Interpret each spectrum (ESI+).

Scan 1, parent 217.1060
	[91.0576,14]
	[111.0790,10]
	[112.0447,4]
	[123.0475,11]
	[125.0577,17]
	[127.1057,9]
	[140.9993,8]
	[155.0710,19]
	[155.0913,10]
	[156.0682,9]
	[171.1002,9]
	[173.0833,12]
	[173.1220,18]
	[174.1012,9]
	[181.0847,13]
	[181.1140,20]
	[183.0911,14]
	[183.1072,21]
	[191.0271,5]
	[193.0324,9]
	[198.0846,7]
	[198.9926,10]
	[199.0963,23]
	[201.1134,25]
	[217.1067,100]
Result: Ion formula probably C10H17O5+. This ion alone may not settle the call. It comes off at 0.9 min.

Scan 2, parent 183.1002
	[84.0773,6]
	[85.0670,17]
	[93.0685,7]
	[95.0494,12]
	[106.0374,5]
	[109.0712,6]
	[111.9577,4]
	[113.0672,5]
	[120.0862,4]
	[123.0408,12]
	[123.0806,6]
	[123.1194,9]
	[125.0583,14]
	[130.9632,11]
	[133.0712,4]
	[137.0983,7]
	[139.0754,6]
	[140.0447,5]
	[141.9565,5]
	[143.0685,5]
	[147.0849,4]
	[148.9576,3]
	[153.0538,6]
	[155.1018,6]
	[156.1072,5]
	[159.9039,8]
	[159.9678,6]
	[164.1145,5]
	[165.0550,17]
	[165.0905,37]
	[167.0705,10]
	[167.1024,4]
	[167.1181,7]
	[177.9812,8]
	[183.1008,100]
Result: Ion formula probably C10H15O3+. It comes off at 0.9 min.

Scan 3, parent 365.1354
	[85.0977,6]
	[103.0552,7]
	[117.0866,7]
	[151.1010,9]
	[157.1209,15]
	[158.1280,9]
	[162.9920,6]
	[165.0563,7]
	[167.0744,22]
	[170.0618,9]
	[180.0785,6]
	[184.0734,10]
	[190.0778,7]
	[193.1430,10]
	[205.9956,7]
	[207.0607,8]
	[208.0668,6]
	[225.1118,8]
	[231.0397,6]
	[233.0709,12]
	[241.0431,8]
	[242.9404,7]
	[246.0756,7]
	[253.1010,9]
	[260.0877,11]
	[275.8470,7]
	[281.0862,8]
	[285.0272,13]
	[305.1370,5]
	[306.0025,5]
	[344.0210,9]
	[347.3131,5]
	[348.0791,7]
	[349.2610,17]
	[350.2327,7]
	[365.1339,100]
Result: Small ions: 158.1280 C7H16N3O+, 103.0552 C8H7+. It comes off at 1.0 min.

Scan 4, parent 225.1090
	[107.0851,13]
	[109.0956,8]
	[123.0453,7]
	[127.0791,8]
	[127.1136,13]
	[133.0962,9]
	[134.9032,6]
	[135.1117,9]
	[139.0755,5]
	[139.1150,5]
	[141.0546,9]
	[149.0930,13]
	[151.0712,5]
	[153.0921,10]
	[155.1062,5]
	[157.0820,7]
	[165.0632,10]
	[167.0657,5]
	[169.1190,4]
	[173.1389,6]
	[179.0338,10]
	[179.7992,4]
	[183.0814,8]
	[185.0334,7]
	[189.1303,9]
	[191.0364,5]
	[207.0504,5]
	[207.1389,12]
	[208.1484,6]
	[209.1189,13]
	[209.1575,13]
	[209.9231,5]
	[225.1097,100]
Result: Ion formula probably C10H18NaO4+. This scan alone may not settle the call. It comes off at 1.0 min.

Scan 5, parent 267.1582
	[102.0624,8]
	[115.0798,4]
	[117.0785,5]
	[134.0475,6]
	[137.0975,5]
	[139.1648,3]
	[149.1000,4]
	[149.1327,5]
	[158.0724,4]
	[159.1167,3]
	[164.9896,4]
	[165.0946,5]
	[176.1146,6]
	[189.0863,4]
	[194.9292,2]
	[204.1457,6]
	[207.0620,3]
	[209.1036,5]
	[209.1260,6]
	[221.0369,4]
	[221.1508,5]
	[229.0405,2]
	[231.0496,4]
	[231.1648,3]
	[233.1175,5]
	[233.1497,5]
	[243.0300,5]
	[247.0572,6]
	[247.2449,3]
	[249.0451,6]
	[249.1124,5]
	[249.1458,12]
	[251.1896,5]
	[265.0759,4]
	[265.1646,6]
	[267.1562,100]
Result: Small ions: 159.1167 C12H15+, 149.1327 C11H17+. It comes off at 1.1 min.

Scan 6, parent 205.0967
	[109.0651,4] <C7H9O+ (loss of C4H4N2O)>
	[144.0782,5]
	[146.0601,31] <C9H8NO+ (loss of C2H5NO)>
	[169.0869,5]
	[187.0975,9]
	[188.0710,100] <C11H10NO2+ (loss of NH3)>
	[189.0748,6]
	[205.0965,22] <precursor>
Result: Likely Tryptophan, NC(Cc1c[nH]c2ccccc12)C(=O)O (C11H12N2O2, [M+H]+). Class: Indoles and derivatives. This scan alone may not settle the call. Confidence 0.72. It comes off at 1.1 min.
Possible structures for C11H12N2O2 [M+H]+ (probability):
  Tryptophan, NC(Cc1c[nH]c2ccccc12)C(=O)O: 72%
  none of these: 28%

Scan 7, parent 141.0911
	[93.0673,3]
	[95.0492,9] <C6H7O+ (loss of C2H6O)>
	[95.0880,4]
	[97.0649,69] <C6H9O+ (loss of C2H4O)>
	[99.0792,8] <C6H11O+ (loss of C2H2O)>
	[113.0606,3] <C6H9O2+ (loss of C2H4)>
	[113.0991,4]
	[123.0786,9]
	[125.9570,3]
	[141.0896,100] <precursor>
Result: Ion formula C8H13O2+; adduct and structure open. This scan alone may not settle the call. Confidence 0.96. It comes off at 1.1 min.

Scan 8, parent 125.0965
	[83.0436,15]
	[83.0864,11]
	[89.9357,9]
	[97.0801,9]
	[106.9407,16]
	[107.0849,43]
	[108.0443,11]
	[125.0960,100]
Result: Ion C8H13O+, likely [M+H]+ of C8H12O; structure open. It comes off at 1.2 min.

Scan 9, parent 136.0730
	[95.0630,2]
	[97.0630,7] <C4H10NaO+ (loss of C2HN)>
	[117.0945,3]
	[136.0729,100] <precursor>
Result: Ion C6H11NNaO+, likely [M+Na]+ of C6H11NO; structure open. Confidence 0.83. It comes off at 1.3 min.
Possible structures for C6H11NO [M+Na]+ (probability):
  N-acetylpyrrolidine, CC(=O)N1CCCC1: 15%
  1-tert-butylaziridin-2-one, CC(C)(C)N1CC1=O: 6%
  1-isocyano-2-methoxy-2-methylpropane, [C-]#[N+]CC(C)(C)OC: 4%
  none of these: 75%

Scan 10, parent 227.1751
	[109.1018,8] <C8H13+>
	[114.0903,100] <C6H12NO+>
	[115.0934,7]
	[127.1120,5] <C8H15O+>
	[149.0624,17]
	[183.1113,5] <C9H15N2O2+ (loss of C3H8)>
	[209.1538,7]
	[211.1008,16]
	[211.1379,3]
Result: Ion formula C12H23N2O2+; adduct and structure open. This scan alone may not settle the call. Confidence 0.97. It comes off at 1.4 min.

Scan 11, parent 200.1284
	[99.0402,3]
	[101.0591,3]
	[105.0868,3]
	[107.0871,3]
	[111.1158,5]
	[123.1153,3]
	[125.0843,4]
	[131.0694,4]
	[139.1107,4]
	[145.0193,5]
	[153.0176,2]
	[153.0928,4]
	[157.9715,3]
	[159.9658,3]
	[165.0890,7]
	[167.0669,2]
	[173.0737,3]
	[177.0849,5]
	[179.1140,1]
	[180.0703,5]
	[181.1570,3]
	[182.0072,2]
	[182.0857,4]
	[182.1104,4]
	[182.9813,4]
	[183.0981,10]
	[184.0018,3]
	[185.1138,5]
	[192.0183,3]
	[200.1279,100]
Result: Ion formula probably C10H18NO3+. It comes off at 1.5 min.

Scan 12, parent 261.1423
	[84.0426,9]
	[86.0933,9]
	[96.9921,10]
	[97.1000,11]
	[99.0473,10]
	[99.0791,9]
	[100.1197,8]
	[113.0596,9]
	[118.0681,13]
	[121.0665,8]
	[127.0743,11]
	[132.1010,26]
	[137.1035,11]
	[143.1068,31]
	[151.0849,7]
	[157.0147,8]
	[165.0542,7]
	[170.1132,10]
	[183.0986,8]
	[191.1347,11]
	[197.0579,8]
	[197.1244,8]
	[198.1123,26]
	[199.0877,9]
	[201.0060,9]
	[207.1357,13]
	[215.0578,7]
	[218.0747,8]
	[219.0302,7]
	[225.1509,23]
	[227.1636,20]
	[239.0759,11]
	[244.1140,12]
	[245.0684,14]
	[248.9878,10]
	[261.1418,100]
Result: Mass differences fit C5H7NO3 to 132.1010. Small ions: 97.1000 C7H13+. Candidate ion formulas, none certain: C11H21N2O5+ (score 0.45, explains 38%). It comes off at 1.5 min.

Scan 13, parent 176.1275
	[97.0645,10] <C6H9O+ (loss of C2H9NO2)>
	[97.9712,5]
	[99.0817,13]
	[105.0326,8]
	[113.0929,14]
	[116.9793,4]
	[123.0789,4]
	[138.9548,5]
	[140.9136,4]
	[141.0914,100] <C8H13O2+ (loss of H2O + NH3)>
	[141.9557,4]
	[142.0931,5]
	[143.0968,4]
	[146.9616,4]
	[157.9656,4]
	[159.1028,25]
	[159.9809,4]
	[160.1043,4]
	[166.9712,5]
Result: Ion formula C8H18NO3+; adduct and structure open. This scan alone may not settle the call. Confidence 0.97. It comes off at 1.5 min.

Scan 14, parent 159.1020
	[94.0832,4]
	[95.0837,3]
	[96.0828,3]
	[97.0639,20] <C6H9O+ (loss of C2H6O2)>
	[99.0822,5]
	[102.9759,3]
	[113.0945,17]
	[123.0792,3]
	[127.9627,4]
	[131.9755,5]
	[140.9622,4]
	[141.0521,4]
	[141.0637,4]
	[141.0911,100] <C8H13O2+ (loss of H2O)>
	[141.9585,5]
	[142.0928,13]
	[143.0712,5] <C7H11O3+ (loss of CH4)>
	[143.0994,6]
	[159.0996,35] <precursor>
Result: Ion C8H15O3+, likely [M+H]+ of C8H14O3; structure open. This scan alone may not settle the call. Confidence 0.89. It comes off at 1.5 min.

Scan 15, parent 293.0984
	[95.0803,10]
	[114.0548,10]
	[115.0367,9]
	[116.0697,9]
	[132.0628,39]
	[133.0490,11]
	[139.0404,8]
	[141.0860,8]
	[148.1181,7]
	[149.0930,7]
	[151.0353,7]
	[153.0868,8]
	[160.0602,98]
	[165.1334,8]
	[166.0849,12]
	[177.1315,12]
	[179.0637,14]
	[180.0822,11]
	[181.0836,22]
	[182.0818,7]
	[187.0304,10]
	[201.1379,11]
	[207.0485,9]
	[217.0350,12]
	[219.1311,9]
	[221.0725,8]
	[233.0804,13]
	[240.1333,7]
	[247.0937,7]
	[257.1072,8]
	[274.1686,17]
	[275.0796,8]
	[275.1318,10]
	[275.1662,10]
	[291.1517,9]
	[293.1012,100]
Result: Small ions: 116.0697 C5H10NO2+, 114.0548 C5H8NO2+. It comes off at 1.6 min.

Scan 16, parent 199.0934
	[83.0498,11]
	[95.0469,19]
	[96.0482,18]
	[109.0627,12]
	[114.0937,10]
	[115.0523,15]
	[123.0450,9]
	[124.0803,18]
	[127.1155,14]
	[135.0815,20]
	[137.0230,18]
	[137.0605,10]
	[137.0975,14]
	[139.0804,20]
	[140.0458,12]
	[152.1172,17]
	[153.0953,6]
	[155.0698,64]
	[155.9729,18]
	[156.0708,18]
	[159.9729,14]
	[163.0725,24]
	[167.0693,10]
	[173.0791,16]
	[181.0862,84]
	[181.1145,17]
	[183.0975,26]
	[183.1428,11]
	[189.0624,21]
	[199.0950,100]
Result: Mass differences fit 2 H2O to 163.0725. It comes off at 1.6 min.

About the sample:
Species named by the depositors: Homo sapiens
Acquired on: maXis
Preparation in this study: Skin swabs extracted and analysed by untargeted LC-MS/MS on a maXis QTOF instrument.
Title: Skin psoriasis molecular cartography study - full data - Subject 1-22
Keywords: Skin, Psoriasis
